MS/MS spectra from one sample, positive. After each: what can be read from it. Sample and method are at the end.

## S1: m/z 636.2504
636.250 29 C27H42NO16+ precursor
632.396 8
622.033 12
620.254 9
619.233 17
618.232 41
617.979 11
607.106 8
572.243 10
552.975 8
518.451 9
514.099 8
473.198 11
472.184 31 C21H30NO11+
468.655 10
454.172 10 C21H28NO10+
449.767 8
448.688 8
356.385 12
311.123 19
310.130 100 C15H20NO6+
292.120 18 C15H18NO5+
274.108 8 C15H16NO4+
264.127 8
246.123 20
166.090 15
143.062 10
132.081 9 C9H10N+
Assignment: Tentative composition C27H42NO16+. Retention time: 0.6 min.

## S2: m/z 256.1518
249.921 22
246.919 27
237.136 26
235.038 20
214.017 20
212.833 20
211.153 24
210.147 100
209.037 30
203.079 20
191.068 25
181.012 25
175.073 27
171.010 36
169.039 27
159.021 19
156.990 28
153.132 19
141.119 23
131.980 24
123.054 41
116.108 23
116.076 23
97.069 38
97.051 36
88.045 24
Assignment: Losses from the precursor: CH2O2 to 210.147. Low-mass fragments fit 116.108 C6H14NO+. Retention time: 0.8 min.

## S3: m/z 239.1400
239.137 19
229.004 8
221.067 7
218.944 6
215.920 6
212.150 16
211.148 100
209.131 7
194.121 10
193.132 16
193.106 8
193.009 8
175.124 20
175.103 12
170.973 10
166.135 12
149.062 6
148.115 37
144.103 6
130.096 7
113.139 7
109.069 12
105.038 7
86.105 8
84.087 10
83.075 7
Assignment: Tentative composition C12H19N2O3+. A better scan would help confirm this. Retention time: 1.5 min.

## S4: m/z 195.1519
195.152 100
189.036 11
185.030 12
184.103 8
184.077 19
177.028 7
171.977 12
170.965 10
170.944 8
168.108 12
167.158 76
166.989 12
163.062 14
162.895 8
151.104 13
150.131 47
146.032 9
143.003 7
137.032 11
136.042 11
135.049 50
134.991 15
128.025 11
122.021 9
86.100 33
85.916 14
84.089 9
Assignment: Losses from the precursor: CO to 167.158, CH3NO to 150.131. Retention time: 1.9 min.

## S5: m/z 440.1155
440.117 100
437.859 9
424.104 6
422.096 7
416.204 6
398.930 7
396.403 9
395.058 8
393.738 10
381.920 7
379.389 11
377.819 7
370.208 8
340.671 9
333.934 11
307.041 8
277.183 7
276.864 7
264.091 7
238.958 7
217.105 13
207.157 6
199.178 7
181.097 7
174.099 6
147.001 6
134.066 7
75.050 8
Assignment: Ion formula C17H23NNaO11+; adduct and structure open. Another ion of the same compound would help confirm this. Retention time: 2.1 min.

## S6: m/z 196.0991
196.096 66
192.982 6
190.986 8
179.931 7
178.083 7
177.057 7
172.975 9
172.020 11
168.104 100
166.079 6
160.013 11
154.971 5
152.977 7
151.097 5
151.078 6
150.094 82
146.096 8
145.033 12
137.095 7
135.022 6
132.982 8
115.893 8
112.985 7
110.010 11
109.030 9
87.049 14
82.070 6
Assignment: Losses from the precursor: CO to 168.104, CH2O2 to 150.094. Low-mass fragments fit 109.030 C6H5O2+. Retention time: 2.6 min.

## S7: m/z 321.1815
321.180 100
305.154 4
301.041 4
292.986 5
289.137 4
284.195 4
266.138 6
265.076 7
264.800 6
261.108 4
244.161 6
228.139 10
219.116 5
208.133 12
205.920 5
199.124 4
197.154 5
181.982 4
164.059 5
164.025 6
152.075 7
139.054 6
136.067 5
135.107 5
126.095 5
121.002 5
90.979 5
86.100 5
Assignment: Tentative composition C17H25N2O4+. Retention time: 2.8 min.

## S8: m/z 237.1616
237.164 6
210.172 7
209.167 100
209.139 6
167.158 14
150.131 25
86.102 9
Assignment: Tentative composition C13H21N2O2+. A better scan would help confirm this. Retention time: 3.0 min.

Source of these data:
Source: Homo sapiens
Instrument: impact
Time: day 6
Clinical group: healthy
Extract: ethanol-water (9:1)
Method: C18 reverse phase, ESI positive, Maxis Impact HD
Material: feces
Study: Malawi Legume Study
Keywords: Stool, metabolomics
